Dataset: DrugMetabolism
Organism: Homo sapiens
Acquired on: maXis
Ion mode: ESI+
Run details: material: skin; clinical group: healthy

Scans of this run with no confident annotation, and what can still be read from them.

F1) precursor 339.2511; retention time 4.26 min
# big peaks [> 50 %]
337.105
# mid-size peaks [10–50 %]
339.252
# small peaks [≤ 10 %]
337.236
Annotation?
Tentative composition C18H36NaO4+. Much of the strong signal is not assigned to this ion.

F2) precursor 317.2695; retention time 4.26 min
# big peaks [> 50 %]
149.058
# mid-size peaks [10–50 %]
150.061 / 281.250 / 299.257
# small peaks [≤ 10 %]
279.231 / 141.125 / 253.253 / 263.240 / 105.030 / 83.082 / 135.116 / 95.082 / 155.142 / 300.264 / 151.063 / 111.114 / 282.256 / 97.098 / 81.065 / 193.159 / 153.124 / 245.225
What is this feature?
C18H37O4+; most likely C18H36O4 as [M+H]+. No structure assigned. Much of the strong signal is not assigned to this ion.

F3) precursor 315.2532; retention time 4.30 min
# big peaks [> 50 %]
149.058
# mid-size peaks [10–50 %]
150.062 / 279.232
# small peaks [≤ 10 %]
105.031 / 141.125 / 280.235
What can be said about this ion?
Composition C18H35O4+; not identified further. A better scan would help confirm this.

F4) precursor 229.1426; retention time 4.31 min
# big peaks [> 50 %]
99.006 [C4H3O3+]
# mid-size peaks [10–50 %]
117.016 / 173.080 [C8H13O4+ loss of C4H8]
# small peaks [≤ 10 %]
155.070 [C8H11O3+ loss of C4H10O] / 229.144 [C12H21O4+ (precursor)] / 221.069 / 83.084 [C6H11+] / 145.926 / 210.160 / 135.178 / 189.105 / 227.115 / 164.150 / 184.120 / 220.167 / 156.072 / 159.118 / 183.006 / 191.178
Identity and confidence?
[M+H]+ of C12H20O4; best candidate, uncertain: Dibutyl maleate, CCCCOC(=O)C=CC(=O)OCCCC. A better scan would help confirm this. Estimated probability 0.68.
Chance of each structure for C12H20O4 [M+H]+: Dibutyl maleate, CCCCOC(=O)C=CC(=O)OCCCC 0.68; bis(2-methylpropyl) (E)-but-2-enedioate, CC(C)COC(=O)C=CC(=O)OCC(C)C 0.03; not listed 0.29

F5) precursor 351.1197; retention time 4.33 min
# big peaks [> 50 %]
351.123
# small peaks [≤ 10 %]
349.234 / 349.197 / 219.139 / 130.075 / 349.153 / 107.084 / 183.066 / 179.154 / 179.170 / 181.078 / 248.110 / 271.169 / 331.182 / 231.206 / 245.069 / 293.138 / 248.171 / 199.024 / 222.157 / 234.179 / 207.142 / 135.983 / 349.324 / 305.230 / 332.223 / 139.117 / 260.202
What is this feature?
Composition C19H20NaO5+; not identified further. Another ion of the same compound would help confirm this.

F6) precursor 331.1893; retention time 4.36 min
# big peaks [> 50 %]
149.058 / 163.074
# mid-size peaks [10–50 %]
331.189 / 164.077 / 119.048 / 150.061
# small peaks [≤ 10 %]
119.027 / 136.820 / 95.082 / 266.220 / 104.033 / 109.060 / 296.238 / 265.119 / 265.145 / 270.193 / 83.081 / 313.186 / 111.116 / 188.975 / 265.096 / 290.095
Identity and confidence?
Tentative composition C18H28NaO4+. Another ion of the same compound would help confirm this. Estimated probability 0.78.

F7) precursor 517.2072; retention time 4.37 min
# big peaks [> 50 %]
149.058 [C9H9O2+]
# mid-size peaks [10–50 %]
193.085 [C11H13O3+] / 307.117 [C16H19O6+]
# small peaks [≤ 10 %]
351.142 [C18H23O7+] / 150.063 / 105.030 / 194.090 / 515.296 / 308.124
What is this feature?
Tentative composition C27H33O10+. Class: Benzene and substituted derivatives. Estimated probability 0.90.
Chance of each structure for C27H32O10 [M+H]+: O=C(CCCC(=O)OCCOCCOC(=O)c1ccccc1)OCCOCCOC(=O)c1ccccc1 (in silico) 0.15; CC(C)(C(=O)OCCOCCOC(=O)c1ccccc1)C(=O)OCCOCCOC(=O)c1ccccc1 (in silico) 0.03; not listed 0.82

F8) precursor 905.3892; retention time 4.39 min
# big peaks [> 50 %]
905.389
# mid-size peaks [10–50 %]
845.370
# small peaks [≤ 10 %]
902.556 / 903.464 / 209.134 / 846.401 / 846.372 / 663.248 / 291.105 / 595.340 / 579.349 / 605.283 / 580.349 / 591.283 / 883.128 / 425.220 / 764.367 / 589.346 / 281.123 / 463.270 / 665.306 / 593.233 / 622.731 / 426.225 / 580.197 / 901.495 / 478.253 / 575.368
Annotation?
Losses from the precursor: C2H4O2 to 845.370, C2H8NO4P to 764.367. Formula: undetermined. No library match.
